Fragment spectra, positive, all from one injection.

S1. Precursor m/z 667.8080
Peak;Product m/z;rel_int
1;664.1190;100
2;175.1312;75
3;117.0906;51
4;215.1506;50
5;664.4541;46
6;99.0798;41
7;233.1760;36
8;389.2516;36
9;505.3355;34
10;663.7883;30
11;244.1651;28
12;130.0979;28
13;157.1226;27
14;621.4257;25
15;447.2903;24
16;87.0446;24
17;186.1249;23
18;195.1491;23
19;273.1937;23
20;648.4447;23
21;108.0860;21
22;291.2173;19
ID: By mass alone: 157.1226 C9H17O2+, 87.0446 C4H7O2+. tR 9.4 min.

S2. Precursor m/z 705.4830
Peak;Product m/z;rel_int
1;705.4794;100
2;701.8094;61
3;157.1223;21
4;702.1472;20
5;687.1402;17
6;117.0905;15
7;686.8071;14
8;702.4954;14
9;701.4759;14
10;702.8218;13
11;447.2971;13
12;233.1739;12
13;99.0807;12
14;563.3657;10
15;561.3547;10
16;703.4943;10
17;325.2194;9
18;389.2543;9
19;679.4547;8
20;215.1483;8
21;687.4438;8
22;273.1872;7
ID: By mass alone: 157.1223 C9H17O2+, 99.0807 C6H11O+. tR 9.9 min.

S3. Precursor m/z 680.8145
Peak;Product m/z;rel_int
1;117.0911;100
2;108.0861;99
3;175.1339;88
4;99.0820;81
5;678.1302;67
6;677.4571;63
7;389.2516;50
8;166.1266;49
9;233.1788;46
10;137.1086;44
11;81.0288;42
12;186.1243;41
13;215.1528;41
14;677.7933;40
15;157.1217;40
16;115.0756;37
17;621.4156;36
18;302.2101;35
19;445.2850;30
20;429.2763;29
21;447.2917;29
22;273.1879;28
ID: By mass alone: 117.0911 C6H13O2+, 115.0756 C6H11O2+. tR 9.4 min.

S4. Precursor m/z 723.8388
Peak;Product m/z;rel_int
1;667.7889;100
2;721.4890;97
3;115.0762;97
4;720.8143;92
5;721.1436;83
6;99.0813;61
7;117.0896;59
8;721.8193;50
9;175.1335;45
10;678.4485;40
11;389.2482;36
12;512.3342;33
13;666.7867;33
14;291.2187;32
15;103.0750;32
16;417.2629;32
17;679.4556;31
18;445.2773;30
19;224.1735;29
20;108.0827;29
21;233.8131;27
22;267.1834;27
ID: By mass alone: 115.0762 C6H11O2+, 99.0813 C6H11O+. tR 9.5 min.

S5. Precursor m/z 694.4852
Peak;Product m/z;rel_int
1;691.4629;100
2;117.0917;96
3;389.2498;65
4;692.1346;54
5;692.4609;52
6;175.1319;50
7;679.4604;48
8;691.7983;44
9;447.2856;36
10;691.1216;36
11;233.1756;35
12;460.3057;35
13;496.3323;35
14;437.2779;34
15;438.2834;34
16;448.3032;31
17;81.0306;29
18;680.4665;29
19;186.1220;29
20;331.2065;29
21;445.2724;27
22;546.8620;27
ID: By mass alone: 117.0917 C6H13O2+. tR 9.6 min.

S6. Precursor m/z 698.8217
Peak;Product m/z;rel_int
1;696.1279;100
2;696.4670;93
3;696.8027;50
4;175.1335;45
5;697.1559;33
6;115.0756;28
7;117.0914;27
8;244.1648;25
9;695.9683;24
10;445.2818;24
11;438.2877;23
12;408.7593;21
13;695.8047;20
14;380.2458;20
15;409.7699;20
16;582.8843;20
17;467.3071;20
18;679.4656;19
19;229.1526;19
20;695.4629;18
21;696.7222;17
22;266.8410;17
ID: By mass alone: 117.0914 C6H13O2+, 115.0756 C6H11O2+. tR 9.9 min.

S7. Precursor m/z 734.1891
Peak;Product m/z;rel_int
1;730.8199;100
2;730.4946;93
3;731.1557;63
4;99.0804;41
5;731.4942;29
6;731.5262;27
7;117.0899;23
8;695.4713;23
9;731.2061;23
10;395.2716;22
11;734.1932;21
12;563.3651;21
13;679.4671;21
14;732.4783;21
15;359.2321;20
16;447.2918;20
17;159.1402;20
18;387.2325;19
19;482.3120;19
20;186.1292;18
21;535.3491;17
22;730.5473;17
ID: By mass alone: 99.0804 C6H11O+. tR 9.9 min.

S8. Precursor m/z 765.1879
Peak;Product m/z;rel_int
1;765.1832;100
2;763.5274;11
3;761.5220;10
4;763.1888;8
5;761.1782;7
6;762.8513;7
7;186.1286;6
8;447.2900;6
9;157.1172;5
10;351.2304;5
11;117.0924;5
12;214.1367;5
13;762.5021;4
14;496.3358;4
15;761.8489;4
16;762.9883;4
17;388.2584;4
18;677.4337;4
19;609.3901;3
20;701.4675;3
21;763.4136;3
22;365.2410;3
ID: Ion formula probably C32H38NaO20+. A better scan would help confirm this. tR 9.6 min.

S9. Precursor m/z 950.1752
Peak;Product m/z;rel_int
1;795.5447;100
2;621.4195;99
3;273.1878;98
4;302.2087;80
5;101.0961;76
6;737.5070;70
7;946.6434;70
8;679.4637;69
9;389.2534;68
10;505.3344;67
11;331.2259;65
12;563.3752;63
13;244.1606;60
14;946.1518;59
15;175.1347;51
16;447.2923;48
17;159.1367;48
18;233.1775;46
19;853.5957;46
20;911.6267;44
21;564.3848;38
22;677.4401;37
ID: By mass alone: 101.0961 C6H13O+. tR 9.4 min.

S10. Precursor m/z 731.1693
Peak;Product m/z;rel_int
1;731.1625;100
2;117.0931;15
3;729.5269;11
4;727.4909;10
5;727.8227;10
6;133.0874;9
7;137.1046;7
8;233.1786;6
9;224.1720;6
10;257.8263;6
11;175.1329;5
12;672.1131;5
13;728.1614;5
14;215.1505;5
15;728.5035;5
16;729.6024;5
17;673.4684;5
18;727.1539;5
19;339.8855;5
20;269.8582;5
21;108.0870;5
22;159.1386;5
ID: By mass alone: 159.1386 C9H19O2+. tR 9.4 min.

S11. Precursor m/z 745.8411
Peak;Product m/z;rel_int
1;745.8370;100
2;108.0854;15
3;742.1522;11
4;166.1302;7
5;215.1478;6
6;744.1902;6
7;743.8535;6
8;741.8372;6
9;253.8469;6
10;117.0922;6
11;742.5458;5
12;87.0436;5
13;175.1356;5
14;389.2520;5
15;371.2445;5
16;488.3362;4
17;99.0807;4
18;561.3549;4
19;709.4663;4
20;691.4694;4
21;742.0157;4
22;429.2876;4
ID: By mass alone: 99.0807 C6H11O+, 87.0436 C4H7O2+. tR 9.4 min.

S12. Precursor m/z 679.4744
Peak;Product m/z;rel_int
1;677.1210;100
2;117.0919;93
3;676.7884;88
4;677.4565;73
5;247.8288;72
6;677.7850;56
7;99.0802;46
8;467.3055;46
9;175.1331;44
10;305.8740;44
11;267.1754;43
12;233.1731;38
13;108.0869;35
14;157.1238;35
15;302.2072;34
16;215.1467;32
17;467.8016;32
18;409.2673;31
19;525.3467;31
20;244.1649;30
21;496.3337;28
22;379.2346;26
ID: By mass alone: 117.0919 C6H13O2+. tR 9.7 min.

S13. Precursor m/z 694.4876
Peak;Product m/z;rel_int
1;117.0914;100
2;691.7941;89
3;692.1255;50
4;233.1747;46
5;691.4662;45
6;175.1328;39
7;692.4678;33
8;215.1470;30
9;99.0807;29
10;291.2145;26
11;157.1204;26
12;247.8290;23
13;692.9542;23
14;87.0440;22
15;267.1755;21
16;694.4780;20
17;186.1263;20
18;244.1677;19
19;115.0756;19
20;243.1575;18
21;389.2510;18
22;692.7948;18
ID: By mass alone: 117.0914 C6H13O2+, 115.0756 C6H11O2+, 99.0807 C6H11O+, 87.0440 C4H7O2+. tR 9.6 min.

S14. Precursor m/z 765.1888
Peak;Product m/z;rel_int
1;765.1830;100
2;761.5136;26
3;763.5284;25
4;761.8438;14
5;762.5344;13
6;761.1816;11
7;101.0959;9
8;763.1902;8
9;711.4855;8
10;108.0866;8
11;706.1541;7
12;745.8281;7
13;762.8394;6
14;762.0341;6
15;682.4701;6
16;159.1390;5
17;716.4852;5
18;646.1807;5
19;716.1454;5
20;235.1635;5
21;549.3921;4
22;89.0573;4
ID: Ion formula probably C32H38NaO20+. A better scan would help confirm this. tR 9.6 min.

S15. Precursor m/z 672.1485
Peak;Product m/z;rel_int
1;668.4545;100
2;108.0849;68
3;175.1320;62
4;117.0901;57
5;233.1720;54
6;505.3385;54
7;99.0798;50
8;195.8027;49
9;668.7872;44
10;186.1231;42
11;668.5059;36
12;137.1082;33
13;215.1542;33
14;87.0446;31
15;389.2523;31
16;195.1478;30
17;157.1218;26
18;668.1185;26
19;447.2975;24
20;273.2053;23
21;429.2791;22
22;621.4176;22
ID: By mass alone: 137.1082 C8H13N2+, 87.0446 C4H7O2+. tR 9.7 min.

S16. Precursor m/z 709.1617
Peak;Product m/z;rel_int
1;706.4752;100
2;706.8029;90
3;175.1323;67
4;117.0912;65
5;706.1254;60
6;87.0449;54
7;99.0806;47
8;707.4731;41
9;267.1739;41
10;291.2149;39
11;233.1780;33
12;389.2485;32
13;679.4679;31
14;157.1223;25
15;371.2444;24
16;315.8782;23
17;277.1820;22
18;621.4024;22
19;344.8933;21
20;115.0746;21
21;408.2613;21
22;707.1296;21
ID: By mass alone: 117.0912 C6H13O2+, 99.0806 C6H11O+, 87.0449 C4H7O2+. tR 9.5 min.

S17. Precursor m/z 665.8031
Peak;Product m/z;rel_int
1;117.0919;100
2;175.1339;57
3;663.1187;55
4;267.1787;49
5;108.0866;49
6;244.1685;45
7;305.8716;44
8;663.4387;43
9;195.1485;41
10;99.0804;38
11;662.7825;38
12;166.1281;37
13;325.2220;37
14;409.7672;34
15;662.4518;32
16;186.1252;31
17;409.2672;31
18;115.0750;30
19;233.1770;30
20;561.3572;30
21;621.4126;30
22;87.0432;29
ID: By mass alone: 99.0804 C6H11O+. tR 9.6 min.

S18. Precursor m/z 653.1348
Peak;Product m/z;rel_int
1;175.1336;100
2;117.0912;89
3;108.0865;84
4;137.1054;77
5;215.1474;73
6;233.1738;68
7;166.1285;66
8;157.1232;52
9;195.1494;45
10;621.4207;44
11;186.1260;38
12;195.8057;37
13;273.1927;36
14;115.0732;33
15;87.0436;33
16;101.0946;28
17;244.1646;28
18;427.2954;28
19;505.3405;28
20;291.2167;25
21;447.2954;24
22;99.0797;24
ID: By mass alone: 157.1232 C9H17O2+, 117.0912 C6H13O2+, 87.0436 C4H7O2+. tR 9.5 min.

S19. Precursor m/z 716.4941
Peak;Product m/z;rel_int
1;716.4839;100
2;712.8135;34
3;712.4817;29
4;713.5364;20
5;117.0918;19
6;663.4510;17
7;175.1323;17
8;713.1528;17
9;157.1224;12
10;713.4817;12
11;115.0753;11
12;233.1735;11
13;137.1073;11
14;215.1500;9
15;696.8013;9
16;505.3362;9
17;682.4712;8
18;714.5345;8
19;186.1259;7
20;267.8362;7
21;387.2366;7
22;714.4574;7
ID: By mass alone: 157.1224 C9H17O2+, 137.1073 C8H13N2+, 117.0918 C6H13O2+. tR 9.5 min.

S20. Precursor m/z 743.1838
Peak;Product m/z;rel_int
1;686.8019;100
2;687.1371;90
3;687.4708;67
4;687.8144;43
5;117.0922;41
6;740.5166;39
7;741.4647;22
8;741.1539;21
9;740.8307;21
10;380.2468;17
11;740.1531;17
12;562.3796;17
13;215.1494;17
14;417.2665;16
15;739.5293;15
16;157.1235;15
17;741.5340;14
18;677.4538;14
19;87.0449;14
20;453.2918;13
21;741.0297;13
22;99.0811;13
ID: By mass alone: 99.0811 C6H11O+, 87.0449 C4H7O2+. tR 9.8 min.

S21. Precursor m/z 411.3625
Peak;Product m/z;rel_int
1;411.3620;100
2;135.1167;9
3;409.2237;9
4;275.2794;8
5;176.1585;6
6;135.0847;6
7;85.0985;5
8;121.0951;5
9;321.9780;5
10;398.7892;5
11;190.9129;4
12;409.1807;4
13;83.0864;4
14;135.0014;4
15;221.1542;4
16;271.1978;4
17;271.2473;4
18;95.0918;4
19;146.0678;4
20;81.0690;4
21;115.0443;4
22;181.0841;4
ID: Ion formula probably C29H47O+. A better scan would help confirm this. tR 9.5 min.

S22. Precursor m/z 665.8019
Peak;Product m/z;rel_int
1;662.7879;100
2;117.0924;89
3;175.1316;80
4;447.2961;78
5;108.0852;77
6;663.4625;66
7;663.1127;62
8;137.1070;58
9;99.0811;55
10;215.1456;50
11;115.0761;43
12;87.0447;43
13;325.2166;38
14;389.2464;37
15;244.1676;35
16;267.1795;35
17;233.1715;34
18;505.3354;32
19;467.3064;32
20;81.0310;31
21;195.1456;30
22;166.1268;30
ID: By mass alone: 137.1070 C8H13N2+, 115.0761 C6H11O2+, 99.0811 C6H11O+, 87.0447 C4H7O2+. tR 9.5 min.
